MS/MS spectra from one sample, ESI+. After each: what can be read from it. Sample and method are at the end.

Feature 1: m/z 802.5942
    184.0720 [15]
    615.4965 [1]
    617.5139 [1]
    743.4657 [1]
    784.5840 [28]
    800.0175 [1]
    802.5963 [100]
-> Tentative composition C44H85NO9P+. Elutes at 298 s.
Assigned peaks: 184.0720 = C5H15NO4P+ | 617.5139 = C39H69O5+ | 784.5840 = C44H83NO8P+ (loss of H2O) | 802.5963 = C44H85NO9P+ precursor

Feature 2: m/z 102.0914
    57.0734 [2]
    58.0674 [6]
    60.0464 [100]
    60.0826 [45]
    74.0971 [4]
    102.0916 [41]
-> Tentative composition C5H12NO+. Elutes at 299 s.

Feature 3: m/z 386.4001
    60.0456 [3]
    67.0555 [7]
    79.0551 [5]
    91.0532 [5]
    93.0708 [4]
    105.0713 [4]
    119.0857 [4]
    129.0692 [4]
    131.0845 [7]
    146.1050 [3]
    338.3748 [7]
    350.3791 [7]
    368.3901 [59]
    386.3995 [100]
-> C24H52NO2+; most likely C24H51NO2 as [M+H]+. No structure assigned. Elutes at 302 s.
Assigned peaks: 79.0551 = C6H7+ | 93.0708 = C7H9+ | 350.3791 = C24H48N+ (loss of 2 H2O) | 368.3901 = C24H50NO+ (loss of H2O) | 386.3995 = C24H52NO2+ precursor

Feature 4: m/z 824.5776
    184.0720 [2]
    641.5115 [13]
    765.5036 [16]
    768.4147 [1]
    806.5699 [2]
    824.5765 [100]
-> A weak lead: PC 38:5;O, C46H82NO9P, [M+H]+. Elutes at 299 s.
Assigned peaks: 184.0720 = C5H15NO4P+ | 765.5036 = C43H74O9P+ (loss of C3H9N) | 806.5699 = C46H81NO8P+ (loss of H2O) | 824.5765 = C46H83NO9P+ precursor

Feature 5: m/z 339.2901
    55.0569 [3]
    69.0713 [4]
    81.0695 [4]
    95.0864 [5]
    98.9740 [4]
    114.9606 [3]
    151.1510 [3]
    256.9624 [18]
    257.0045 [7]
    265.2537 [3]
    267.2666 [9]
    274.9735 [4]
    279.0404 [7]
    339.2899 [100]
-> Tentative composition C21H39O3+. Elutes at 295 s.

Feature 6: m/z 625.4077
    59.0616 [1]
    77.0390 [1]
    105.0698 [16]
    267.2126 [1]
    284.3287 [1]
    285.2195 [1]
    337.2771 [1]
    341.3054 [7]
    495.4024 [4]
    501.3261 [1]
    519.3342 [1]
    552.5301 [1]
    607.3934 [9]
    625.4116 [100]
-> Precursor loses H2O to 607.3934. Small ions: 105.0698 C8H9+, 77.0390 C6H5+. Formula candidates: C33H57N2O9+, score 0.32. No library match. Elutes at 300 s.

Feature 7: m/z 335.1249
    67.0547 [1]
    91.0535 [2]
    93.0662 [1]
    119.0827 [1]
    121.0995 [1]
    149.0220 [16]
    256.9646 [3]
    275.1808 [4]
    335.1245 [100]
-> C19H20NaO4+; most likely C19H20O4 as [M+Na]+. No structure assigned. Elutes at 297 s.
Assigned peaks: 67.0547 = C5H7+ | 91.0535 = C7H7+ | 149.0220 = C8H5O3+ | 335.1245 = C19H20NaO4+ precursor

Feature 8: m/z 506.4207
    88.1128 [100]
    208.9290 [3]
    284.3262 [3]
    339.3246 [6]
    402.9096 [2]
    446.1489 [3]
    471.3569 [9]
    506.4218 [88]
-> Formula candidates: C31H56NO4+, score 0.56. Assuming C31H56NO4+: fragment formulas: 339.3246 C22H43O2+, 88.1128 C5H14N+. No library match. Elutes at 289 s.

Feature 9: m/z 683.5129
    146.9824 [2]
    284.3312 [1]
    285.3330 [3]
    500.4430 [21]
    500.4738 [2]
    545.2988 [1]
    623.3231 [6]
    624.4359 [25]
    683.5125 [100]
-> Likely the lipid SM 31:1;O2 (C36H73N2O6P, [M+Na]+). Elutes at 288 s.
Assigned peaks: 146.9824 = C2H5NaO4P+ | 284.3312 = C19H42N+ | 624.4359 = C33H64NNaO6P+ (loss of C3H9N) | 683.5125 = C36H73N2NaO6P+ precursor

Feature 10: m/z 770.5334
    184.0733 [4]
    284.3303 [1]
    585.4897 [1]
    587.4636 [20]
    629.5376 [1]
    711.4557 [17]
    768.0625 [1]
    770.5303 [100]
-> A weak lead: PC 32:1;O, C40H78NO9P, [M+Na]+. Another ion of the same compound would help confirm this. Elutes at 291 s.
Assigned peaks: 711.4557 = C37H69NaO9P+ (loss of C3H9N) | 770.5303 = C40H78NNaO9P+ precursor

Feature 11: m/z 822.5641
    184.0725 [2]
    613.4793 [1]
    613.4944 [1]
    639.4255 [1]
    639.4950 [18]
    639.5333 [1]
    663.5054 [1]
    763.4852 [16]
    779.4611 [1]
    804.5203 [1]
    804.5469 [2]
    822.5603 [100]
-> C44H82NNaO9P+; most likely C44H82NO9P as [M+Na]+. No structure assigned. Likely class: Glycerophospholipids. Elutes at 296 s.
Assigned peaks: 763.4852 = C41H73NaO9P+ (loss of C3H9N) | 804.5469 = C44H80NNaO8P+ (loss of H2O) | 822.5603 = C44H82NNaO9P+ precursor

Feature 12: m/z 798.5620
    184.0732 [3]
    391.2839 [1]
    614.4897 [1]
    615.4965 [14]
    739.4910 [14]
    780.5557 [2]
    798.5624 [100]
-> Likely the lipid PC 34:1;O (C42H82NO9P, [M+Na]+). Elutes at 298 s.
Assigned peaks: 739.4910 = C39H73NaO9P+ (loss of C3H9N) | 798.5624 = C42H82NNaO9P+ precursor

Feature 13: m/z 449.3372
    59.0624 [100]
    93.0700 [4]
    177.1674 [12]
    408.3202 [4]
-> Tentative composition C29H46NaO2+. Another ion of the same compound would help confirm this. Elutes at 295 s.

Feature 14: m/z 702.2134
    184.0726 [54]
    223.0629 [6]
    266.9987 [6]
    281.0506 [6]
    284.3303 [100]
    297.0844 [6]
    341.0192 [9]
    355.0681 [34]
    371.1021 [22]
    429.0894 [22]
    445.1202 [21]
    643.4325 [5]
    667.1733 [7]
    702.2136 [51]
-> Likely siloxane background ion. This scan alone may not settle the call. Elutes at 290 s.

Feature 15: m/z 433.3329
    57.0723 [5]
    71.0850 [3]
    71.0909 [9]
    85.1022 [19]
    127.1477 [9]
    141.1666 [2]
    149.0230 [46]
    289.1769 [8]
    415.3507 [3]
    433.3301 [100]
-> C27H45O4+; most likely C27H44O4 as [M+H]+. No structure assigned. Likely class: Benzene and substituted derivatives. Elutes at 304 s.
Assigned peaks: 71.0850 = C5H11+ | 85.1022 = C6H13+ | 127.1477 = C9H19+ | 149.0230 = C8H5O3+ | 433.3301 = C27H45O4+ precursor
Chance of each structure for C27H44O4 [M+H]+: 2-O-decyl 1-O-nonyl benzene-1,2-dicarboxylate, CCCCCCCCCCOC(=O)c1ccccc1C(=O)OCCCCCCCCC (0.30) | CC(C)CCCCCCCOC(=O)c1ccccc1C(=O)OCCCCCCC(C)C (0.03) | CC(CCCOC(=O)c1ccccc1C(=O)OCCC(C)CC(C)(C)C)CC(C)(C)C (in silico) (0.03) | not listed (0.64)

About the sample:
Sample origin: Homo sapiens
Sample metadata: medium: delipidated serum DMEM; method: QTOF positive mode; strain: Huh7 Lok cell line; material: cells; treatment: oleic acid; dose: 200 uM; genotype: PPP1R3B overexpression; time: 24 h
Data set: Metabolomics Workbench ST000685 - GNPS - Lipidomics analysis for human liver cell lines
